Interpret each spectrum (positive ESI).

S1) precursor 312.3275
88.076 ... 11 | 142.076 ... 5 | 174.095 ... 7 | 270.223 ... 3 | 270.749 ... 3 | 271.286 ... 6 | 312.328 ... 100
Tentative composition C20H42NO+. A better scan would help confirm this. RT = 5.1 min

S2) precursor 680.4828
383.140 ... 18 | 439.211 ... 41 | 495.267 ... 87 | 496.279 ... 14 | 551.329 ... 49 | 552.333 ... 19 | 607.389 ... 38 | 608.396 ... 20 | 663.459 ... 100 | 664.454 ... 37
Tentative composition C42H67NO4P+. RT = 6.9 min.
Fragment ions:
- 664.454 C41H63NO4P+ (loss of CH4)
- 663.459 C42H64O4P+ (loss of NH3)
- 607.389 C38H56O4P+ (loss of C4H11N)
- 551.329 C34H48O4P+
- 495.267 C30H40O4P+
- 383.140 C22H24O4P+

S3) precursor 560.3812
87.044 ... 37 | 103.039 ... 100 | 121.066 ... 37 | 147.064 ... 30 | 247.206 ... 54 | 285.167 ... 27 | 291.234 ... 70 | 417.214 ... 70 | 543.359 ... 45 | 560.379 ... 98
Tentatively CCCCCCCCCc1ccc(OCCOCCOCCOCCOCCOCCOCC(=O)O)cc1 or a related isomer (C29H50O9, [M+NH4]+). RT = 4.1 min.
Possible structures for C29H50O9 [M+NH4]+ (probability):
- CCCCCCCCCc1ccc(OCCOCCOCCOCCOCCOCCOCC(=O)O)cc1 0.27
- CCC(C)CCC(CC)c1ccc(OCCOCCOCCOCCOCCOCCOCC(=O)O)cc1 0.10
- CCCCCCC(C)(C)c1ccc(OCCOCCOCCOCCOCCOCCOCC(=O)O)cc1 (in silico) 0.03
- something else 0.60
Fragment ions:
- 560.379 C29H54NO9+ (precursor)
- 543.359 C29H51O9+ (loss of NH3)
- 417.214 C20H33O9+
- 291.234 C19H31O2+
- 247.206 C17H27O+
- 147.064 C6H11O4+
- 121.066 C8H9O+
- 103.039 C4H7O3+
- 87.044 C4H7O2+

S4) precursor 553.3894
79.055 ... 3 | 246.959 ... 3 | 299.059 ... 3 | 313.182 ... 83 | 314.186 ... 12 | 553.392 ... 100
Likely CCCCCCCCCCCCOC(=O)CCSCCC(=O)OCCCCCCC(O)CCCCC or a close isomer (C30H58O5S, [M+Na]+). This ion alone may not settle the call. RT = 5.8 min

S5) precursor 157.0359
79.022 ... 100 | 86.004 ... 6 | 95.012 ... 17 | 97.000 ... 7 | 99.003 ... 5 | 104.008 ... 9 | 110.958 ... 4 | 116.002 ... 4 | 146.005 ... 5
Tentative composition C4H13O2S2+. A better scan would help confirm this. RT = 8.1 min.
Fragment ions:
- 79.022 C2H7OS+ (loss of C2H6OS)

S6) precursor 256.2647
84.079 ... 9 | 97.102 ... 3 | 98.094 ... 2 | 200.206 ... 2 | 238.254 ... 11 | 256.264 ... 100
Ion C16H34NO+, likely [M+H]+ of C16H33NO; structure open. RT = 4.9 min.
Possible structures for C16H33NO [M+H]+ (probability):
- 1-piperidin-2-ylundecan-1-ol, CCCCCCCCCCC(O)C1CCCCN1 0.07
- 1-pyrrolidin-1-yldodecan-2-ol, CCCCCCCCCCC(O)CN1CCCC1 0.06
- something else 0.87
Fragment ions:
- 256.264 C16H34NO+ (precursor)
- 238.254 C16H32N+ (loss of H2O)
- 97.102 C7H13+
- 84.079 C5H10N+

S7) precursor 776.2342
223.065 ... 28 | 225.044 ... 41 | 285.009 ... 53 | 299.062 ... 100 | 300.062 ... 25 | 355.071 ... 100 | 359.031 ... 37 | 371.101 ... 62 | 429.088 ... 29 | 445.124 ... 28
Likely siloxane background ion. RT = 5.7 min

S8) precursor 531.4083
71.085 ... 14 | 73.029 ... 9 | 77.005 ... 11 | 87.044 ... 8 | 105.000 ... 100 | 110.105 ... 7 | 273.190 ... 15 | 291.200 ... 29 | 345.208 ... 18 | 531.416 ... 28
Ion C30H59O5S+, likely [M+H]+ of C30H58O5S; structure open. Class: Carboxylic acids and derivatives. RT = 5.8 min.
Possible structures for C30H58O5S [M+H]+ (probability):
- CCCCCCCCCCCCOC(=O)CCSCCC(=O)OCCCCCCCCCCCCO (in silico) 0.14
- Didodecyl 3,3'-sulphinylbispropionate, CCCCCCCCCCCCOC(=O)CC[S+]([O-])CCC(=O)OCCCCCCCCCCCC 0.13
- CCCCCCCCCCCCOC(=O)CCSCCC(=O)OCCCCCCC(O)CCCCC 0.08
- something else 0.65
Fragment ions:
- 345.208 C18H33O4S+
- 291.200 C15H31O3S+
- 273.190 C15H29O2S+
- 105.000 C3H5O2S+
- 87.044 C4H7O2+
- 77.005 C2H5OS+
- 73.029 C3H5O2+
- 71.085 C5H11+

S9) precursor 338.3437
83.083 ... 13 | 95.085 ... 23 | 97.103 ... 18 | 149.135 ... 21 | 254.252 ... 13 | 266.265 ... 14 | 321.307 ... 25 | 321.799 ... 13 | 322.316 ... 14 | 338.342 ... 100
Tentative composition C22H44NO+. A better scan would help confirm this. RT = 5.2 min

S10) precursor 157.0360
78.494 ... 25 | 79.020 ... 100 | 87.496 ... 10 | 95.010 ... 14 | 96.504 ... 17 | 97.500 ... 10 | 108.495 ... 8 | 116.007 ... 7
Tentative composition C4H13O2S2+. A better scan would help confirm this. RT = 8.2 min.
Fragment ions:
- 79.020 C2H7OS+ (loss of C2H6OS)

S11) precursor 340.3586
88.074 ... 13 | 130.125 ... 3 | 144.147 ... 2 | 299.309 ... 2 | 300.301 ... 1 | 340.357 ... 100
Composition C22H46NO+; not identified further. A better scan would help confirm this. RT = 5.4 min

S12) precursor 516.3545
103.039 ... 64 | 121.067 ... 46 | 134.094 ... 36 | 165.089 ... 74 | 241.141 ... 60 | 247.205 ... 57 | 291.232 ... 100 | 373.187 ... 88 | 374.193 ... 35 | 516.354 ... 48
Tentative composition C27H50NO8+. RT = 4.1 min.
Possible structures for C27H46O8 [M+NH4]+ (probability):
- CCC(C)CCC(CC)c1ccc(OCCOCCOCCOCCOCCOCC(=O)O)cc1 0.08
- CCCCCCCCCc1ccc(OCCOCCOCCOCCOCCOCC(=O)O)cc1 0.04
- something else 0.88
Fragment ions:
- 516.354 C27H50NO8+ (precursor)
- 373.187 C18H29O8+
- 291.232 C19H31O2+
- 247.205 C17H27O+
- 241.141 C13H21O4+
- 103.039 C4H7O3+

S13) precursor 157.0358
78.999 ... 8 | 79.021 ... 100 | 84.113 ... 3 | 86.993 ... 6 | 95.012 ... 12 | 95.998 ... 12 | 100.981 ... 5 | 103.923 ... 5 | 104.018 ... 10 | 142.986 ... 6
Composition C4H13O2S2+; not identified further. A better scan would help confirm this. RT = 1.8 min.
Fragment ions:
- 79.021 C2H7OS+ (loss of C2H6OS)

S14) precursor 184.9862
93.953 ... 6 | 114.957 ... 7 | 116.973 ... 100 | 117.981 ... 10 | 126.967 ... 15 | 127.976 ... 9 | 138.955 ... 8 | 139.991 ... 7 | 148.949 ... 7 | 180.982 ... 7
Likely inorganic or metal-containing ion. A better scan would help confirm this. RT = 7.8 min

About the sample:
Mass spectrometer: Maxis II HD Bruker q-TOF
Preparation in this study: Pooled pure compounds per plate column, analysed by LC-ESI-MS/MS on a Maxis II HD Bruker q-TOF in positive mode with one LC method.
Run type: standard
Study: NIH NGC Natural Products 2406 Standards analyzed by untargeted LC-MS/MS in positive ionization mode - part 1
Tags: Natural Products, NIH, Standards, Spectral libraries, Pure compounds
